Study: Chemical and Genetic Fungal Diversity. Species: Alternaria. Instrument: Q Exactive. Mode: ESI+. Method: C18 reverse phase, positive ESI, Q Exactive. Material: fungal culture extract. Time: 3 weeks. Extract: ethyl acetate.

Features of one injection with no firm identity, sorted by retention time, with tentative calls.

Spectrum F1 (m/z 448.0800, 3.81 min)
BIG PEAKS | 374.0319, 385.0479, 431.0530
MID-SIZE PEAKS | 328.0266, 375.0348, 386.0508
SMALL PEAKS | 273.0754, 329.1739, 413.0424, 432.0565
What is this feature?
Tentative composition C19H18N3O8S+. This ion alone may not settle the call.
Peak assignments: 328.0266: C16H10NO5S+ | 374.0319: C17H12NO7S+ (loss of C2H6N2O) | 385.0479: C18H13N2O6S+ (loss of CH5NO2) | 431.0530: C19H15N2O8S+ (loss of NH3)

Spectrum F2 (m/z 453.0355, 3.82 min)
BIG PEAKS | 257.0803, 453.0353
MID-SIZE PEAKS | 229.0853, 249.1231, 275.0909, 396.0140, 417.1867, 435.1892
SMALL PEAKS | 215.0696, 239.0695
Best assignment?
C19H14N2NaO8S+; most likely C19H14N2O8S as [M+Na]+. No structure assigned. This ion alone may not settle the call.
Peak assignments: 215.0696: C13H11O3+ | 239.0695: C15H11O3+ | 257.0803: C15H13O4+ | 275.0909: C16H14NNaO2+• | 396.0140: C17H11NNaO7S+ (loss of C2H3NO) | 453.0353: precursor

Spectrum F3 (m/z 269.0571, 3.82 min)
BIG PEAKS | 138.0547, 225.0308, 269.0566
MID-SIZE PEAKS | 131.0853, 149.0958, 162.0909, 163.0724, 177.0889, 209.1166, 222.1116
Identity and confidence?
Reads as metal adduct ion.

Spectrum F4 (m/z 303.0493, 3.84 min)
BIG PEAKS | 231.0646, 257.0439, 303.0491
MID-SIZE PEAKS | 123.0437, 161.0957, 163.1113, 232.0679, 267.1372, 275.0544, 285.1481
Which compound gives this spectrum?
The ion is C15H11O7+. A better scan would help confirm this.
Peak assignments: 123.0437: C7H7O2+ | 231.0646: C13H11O4+ (loss of C2O3) | 257.0439: C14H9O5+ (loss of CH2O2) | 275.0544: C14H11O6+ (loss of CO) | 303.0491: precursor

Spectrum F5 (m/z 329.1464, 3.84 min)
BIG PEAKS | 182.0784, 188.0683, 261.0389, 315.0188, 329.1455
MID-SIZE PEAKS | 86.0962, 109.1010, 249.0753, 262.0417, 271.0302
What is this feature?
C16H22N2NaO4+; most likely C16H22N2O4 as [M+Na]+. No structure assigned.
Peak assignments: 86.0962: C5H12N+ | 109.1010: C8H13+ | 182.0784: C7H13NNaO3+ | 188.0683: C9H11NNaO2+ | 329.1455: precursor

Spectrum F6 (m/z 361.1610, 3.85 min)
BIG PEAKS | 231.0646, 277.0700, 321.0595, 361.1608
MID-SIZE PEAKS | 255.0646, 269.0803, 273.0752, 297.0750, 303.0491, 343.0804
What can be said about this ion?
Reads as metal adduct ion.

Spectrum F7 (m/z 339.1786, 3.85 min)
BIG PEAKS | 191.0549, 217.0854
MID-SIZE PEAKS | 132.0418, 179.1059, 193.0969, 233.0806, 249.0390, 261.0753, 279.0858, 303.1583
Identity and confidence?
The ion is C18H27O6+. A better scan would help confirm this.
Peak assignments: 179.1059: C11H15O2+ | 191.0549: C7H11O6+ | 303.1583: C18H23O4+ (loss of 2 H2O)

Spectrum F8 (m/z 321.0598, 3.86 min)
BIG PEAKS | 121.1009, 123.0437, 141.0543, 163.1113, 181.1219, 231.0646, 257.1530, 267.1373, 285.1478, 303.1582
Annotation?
The ion is C15H13O8+. A better scan would help confirm this. Some main peaks are unassigned, so the spectrum may be mixed.

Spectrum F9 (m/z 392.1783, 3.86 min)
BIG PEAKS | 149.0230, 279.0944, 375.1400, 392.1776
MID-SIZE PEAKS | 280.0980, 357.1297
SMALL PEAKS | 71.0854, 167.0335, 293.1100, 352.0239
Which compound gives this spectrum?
C17H27N3NaO6+; most likely C17H27N3O6 as [M+Na]+. No structure assigned.
Peak assignments: 149.0230: C8H5O3+ | 279.0944: C11H16N2NaO5+ | 293.1100: C12H18N2NaO5+ (loss of C5H9NO) | 392.1776: precursor

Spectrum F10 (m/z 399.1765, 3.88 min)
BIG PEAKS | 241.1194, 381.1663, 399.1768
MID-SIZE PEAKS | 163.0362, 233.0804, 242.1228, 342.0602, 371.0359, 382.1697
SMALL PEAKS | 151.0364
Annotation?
Precursor loses H2O to 381.1663.

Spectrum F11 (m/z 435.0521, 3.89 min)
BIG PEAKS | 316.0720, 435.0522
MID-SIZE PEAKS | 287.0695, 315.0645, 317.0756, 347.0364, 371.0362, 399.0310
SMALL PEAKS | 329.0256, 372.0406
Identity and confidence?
Tentative composition C23H15O7S+. This ion alone may not settle the call.
Peak assignments: 287.0695: C19H11O3+ | 315.0645: C20H11O4+ | 316.0720: C20H12O4+• | 347.0364: C20H11O4S+ (loss of C3H4O3) | 435.0522: precursor

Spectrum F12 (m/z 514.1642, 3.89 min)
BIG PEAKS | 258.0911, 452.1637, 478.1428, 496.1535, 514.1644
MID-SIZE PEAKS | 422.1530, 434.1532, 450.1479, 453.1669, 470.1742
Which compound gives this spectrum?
Precursor loses H2O to 496.1535, 2 H2O to 478.1428, CO2 to 470.1742, CH2O2 + H2O to 450.1479.

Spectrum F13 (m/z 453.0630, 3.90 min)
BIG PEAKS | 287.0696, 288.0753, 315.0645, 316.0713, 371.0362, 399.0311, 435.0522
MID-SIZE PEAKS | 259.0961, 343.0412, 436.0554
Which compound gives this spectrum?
C23H17O8S+; most likely C23H16O8S as [M+H]+. No structure assigned.
Peak assignments: 287.0696: C19H11O3+ | 315.0645: C20H11O4+ | 316.0713: C20H12O4+• | 343.0412: C21H11O3S+ | 435.0522: C23H15O7S+ (loss of H2O)

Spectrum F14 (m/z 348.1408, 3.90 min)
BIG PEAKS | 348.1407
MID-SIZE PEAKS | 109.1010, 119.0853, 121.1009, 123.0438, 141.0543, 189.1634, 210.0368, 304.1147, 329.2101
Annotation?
C16H23NNaO6+; most likely C16H23NO6 as [M+Na]+. No structure assigned. A better scan would help confirm this.
Peak assignments: 109.1010: C8H13+ | 119.0853: C9H11+ | 121.1009: C9H13+ | 123.0438: C7H7O2+ | 141.0543: C7H9O3+ | 189.1634: C14H21+ | 210.0368: C7H9NNaO5+ | 304.1147: C14H19NNaO5+ (loss of C2H4O) | 348.1407: precursor

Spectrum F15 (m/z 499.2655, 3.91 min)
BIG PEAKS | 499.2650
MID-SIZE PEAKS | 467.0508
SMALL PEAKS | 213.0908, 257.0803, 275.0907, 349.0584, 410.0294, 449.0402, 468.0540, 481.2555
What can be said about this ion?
The ion is C27H40NaO7+. This ion alone may not settle the call.

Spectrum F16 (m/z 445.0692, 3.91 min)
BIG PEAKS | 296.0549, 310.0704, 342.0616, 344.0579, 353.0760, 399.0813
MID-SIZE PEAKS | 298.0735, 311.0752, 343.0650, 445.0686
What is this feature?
Tentative formulas, best first: C20H17N2O8S+ 0.75. The first would be C20H16N2O8S as [M+H]+. If C20H17N2O8S+: assigned ions: 399.0813 C19H15N2O8+, 353.0760 C18H13N2O6+, 344.0579 C17H14NO5S+, 310.0704 C17H12NO5+, 296.0549 C16H10NO5+.

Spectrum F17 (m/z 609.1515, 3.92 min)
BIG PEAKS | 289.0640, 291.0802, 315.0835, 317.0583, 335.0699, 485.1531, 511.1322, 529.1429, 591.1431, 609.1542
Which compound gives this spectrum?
Tentative formulas, best first: C38H25O8+ 0.40; C24H30N2NaO15+ 0.08.

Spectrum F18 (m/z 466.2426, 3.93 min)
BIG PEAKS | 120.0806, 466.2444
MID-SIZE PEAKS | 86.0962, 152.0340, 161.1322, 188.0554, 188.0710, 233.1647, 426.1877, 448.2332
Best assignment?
C24H36NO8+; most likely C24H35NO8 as [M+H]+. No structure assigned.
Peak assignments: 86.0962: C5H12N+ | 120.0806: C8H10N+ | 152.0340: C7H6NO3+ | 161.1322: C12H17+ | 188.0554: C7H10NO5+ | 188.0710: C11H10NO2+ | 448.2332: C24H34NO7+ (loss of H2O) | 466.2444: precursor

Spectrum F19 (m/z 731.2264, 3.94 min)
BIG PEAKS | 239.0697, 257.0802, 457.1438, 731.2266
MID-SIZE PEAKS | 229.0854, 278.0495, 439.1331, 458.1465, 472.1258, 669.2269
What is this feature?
Tentative formulas, best first: C34H39N2O16+ 0.33.

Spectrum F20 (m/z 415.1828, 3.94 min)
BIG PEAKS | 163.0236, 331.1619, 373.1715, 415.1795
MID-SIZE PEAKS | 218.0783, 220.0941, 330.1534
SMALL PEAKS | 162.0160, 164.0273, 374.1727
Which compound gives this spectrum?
Tentative composition C20H28N2NaO6+. This ion alone may not settle the call.
Peak assignments: 163.0236: C5H7O6+ | 218.0783: C10H13NNaO3+ | 220.0941: C10H15NNaO3+ | 331.1619: C16H24N2NaO4+ (loss of C4H4O2) | 373.1715: C18H26N2NaO5+ (loss of C2H2O) | 415.1795: precursor

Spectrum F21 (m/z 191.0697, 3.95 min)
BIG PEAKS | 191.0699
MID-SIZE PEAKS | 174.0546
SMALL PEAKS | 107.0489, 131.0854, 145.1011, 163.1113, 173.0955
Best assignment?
Tentative composition C11H11O3+. A better scan would help confirm this.

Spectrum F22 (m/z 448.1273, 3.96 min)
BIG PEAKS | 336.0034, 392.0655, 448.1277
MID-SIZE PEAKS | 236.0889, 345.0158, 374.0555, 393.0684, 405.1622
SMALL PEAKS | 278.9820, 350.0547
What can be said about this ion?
Reads as metal adduct ion.

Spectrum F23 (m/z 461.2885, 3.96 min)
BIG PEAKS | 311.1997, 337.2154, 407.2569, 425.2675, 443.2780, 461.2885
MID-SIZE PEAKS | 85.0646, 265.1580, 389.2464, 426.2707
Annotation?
C27H41O6+; most likely C27H40O6 as [M+H]+. No structure assigned.
Peak assignments: 85.0646: C5H9O+ | 311.1997: C21H27O2+ | 389.2464: C27H33O2+ (loss of H8O4) | 407.2569: C27H35O3+ (loss of 3 H2O) | 425.2675: C27H37O4+ (loss of 2 H2O) | 443.2780: C27H39O5+ (loss of H2O) | 461.2885: precursor

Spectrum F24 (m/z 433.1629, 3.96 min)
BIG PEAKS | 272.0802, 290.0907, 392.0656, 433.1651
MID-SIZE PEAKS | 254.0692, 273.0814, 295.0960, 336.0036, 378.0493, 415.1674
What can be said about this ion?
Tentative formulas, best first: C18H29N2O8S+ 0.18.

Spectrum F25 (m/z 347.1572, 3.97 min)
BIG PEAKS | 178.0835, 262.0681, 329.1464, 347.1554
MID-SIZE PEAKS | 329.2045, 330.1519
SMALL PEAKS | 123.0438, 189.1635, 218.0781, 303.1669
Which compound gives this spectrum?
Tentative composition C16H24N2NaO5+. This ion alone may not settle the call.
Peak assignments: 123.0438: C7H7O2+ | 178.0835: C8H13NNaO2+ | 189.1635: C14H21+ | 218.0781: C10H13NNaO3+ | 262.0681: C11H13NNaO5+ (loss of C5H11N) | 303.1669: C15H24N2NaO3+ (loss of CO2) | 329.1464: C16H22N2NaO4+ (loss of H2O) | 347.1554: precursor

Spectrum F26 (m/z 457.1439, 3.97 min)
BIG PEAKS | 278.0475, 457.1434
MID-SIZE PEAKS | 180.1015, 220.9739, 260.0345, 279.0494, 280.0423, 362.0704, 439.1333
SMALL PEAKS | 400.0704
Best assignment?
Precursor loses H2O to 439.1333.

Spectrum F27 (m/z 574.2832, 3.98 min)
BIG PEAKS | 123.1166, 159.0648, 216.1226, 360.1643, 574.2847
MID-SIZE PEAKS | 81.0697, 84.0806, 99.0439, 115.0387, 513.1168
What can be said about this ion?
Tentative composition C27H44NO12+.
Peak assignments: 81.0697: C6H9+ | 84.0806: C5H10N+ | 99.0439: C5H7O2+ | 115.0387: C5H7O3+ | 123.1166: C9H15+ | 159.0648: C7H11O4+ | 216.1226: C10H18NO4+ | 360.1643: C16H26NO8+ | 574.2847: precursor

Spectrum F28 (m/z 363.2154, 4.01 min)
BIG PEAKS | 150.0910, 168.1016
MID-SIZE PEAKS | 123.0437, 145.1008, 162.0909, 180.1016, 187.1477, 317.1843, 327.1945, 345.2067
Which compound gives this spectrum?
The ion is C21H31O5+. A better scan would help confirm this. Some main peaks are unassigned, so the spectrum may be mixed.

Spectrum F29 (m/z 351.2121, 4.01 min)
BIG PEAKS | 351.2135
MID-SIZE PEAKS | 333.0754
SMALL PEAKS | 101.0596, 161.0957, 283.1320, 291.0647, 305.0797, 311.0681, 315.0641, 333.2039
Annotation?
Tentative composition C18H32NaO5+. A better scan would help confirm this.

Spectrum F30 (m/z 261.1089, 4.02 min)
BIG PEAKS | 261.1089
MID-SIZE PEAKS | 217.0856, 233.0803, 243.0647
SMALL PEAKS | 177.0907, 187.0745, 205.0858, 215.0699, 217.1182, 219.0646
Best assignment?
Reads as calcium adduct ion (CaC7H22N2O4Na+).
